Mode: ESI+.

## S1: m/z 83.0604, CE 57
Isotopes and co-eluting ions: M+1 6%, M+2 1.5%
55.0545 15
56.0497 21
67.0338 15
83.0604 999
Ion C4H7N2+, likely [M+H]+ of C4H6N2; structure open. Retention time: 3.6 min.

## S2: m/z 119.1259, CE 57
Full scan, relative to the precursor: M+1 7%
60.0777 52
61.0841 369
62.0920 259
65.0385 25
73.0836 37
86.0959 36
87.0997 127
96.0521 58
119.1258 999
Ion formula C6H16NO+; adduct and structure open. What was isolated is the M+1 isotope of that ion. Retention time: 3.6 min.

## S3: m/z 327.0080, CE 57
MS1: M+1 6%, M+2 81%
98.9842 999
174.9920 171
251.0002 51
Best ion formula, uncertain: C9H19Cl3O4P+. Retention time: 3.6 min.
Candidates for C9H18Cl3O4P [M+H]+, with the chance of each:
- Tris(1-chloro-2-propyl)phosphate, CC(CCl)OP(=O)(OC(C)CCl)OC(C)CCl 0.30
- Tris(2-chloropropyl) phosphate, CC(Cl)COP(=O)(OCC(C)Cl)OCC(C)Cl 0.04
- other 0.66

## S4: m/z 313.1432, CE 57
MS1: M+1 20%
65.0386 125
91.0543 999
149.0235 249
[M+H]+ of C19H20O4; probably Benzyl butyl phthalate, CCCCOC(=O)c1ccccc1C(=O)OCc1ccccc1 or a near isomer. Retention time: 3.6 min.
Candidates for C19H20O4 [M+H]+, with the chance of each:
- Benzyl butyl phthalate, CCCCOC(=O)c1ccccc1C(=O)OCc1ccccc1 0.85
- other 0.15
Assigned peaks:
- m/z 65.0386 C5H5+
- m/z 91.0543 C7H7+
- m/z 149.0235 C8H5O3+

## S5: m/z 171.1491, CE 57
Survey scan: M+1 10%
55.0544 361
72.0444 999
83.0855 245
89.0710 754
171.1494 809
Ion C9H19N2O+, likely [M+H]+ of C9H18N2O; structure open. Retention time: 3.6 min.
Candidates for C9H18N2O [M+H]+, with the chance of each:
- 3-Cyclohexyl-1,1-dimethylurea, CN(C)C(=O)NC1CCCCC1 0.28
- other 0.72
Assigned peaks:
- m/z 55.0544 C4H7+
- m/z 72.0444 C3H6NO+ (C6H13N lost)
- m/z 83.0855 C6H11+ (C3H8N2O lost)
- m/z 89.0710 C3H9N2O+ (C6H10 lost)
- m/z 171.1494 C9H19N2O+ precursor

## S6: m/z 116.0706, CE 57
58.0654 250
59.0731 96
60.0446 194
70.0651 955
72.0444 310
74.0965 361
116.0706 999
Tentatively Proline, O=C(O)C1CCCN1 or a related isomer (C5H9NO2, [M+H]+). The spectrum may be mixed. Retention time: 3.6 min.
Candidates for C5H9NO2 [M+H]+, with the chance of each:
- Proline, O=C(O)C1CCCN1 0.37
- other 0.63
Assigned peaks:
- m/z 58.0654 C3H8N+ (C2H2O2 lost)
- m/z 60.0446 C2H6NO+ (C3H4O lost)
- m/z 70.0651 C4H8N+ (CH2O2 lost)
- m/z 72.0444 C3H6NO+ (C2H4O lost)
- m/z 116.0706 C5H10NO2+ precursor

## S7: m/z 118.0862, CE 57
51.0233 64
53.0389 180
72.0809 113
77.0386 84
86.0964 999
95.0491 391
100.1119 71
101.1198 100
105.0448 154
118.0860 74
Ion formula C5H12NO2+; adduct and structure open. The spectrum may be mixed. Retention time: 3.6 min.

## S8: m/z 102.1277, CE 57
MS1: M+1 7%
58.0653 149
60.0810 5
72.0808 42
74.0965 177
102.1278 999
Likely Triethylamine, CCN(CC)CC (C6H15N, [M+H]+). Likely class: Organonitrogen compounds. Retention time: 3.6 min.
Candidates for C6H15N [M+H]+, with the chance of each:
- Triethylamine, CCN(CC)CC 0.77
- other 0.23
Assigned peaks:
- m/z 58.0653 C3H8N+ (C3H8 lost)
- m/z 72.0808 C4H10N+ (C2H6 lost)
- m/z 74.0965 C4H12N+ (C2H4 lost)
- m/z 102.1278 C6H16N+ precursor

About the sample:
Instrument: Thermo Q Exactive HF hybrid Orbitrap
Study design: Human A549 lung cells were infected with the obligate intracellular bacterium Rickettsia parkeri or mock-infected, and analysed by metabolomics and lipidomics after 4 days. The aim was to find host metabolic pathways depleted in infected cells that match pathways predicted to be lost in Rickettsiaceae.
Sample metadata: run type: blank
Data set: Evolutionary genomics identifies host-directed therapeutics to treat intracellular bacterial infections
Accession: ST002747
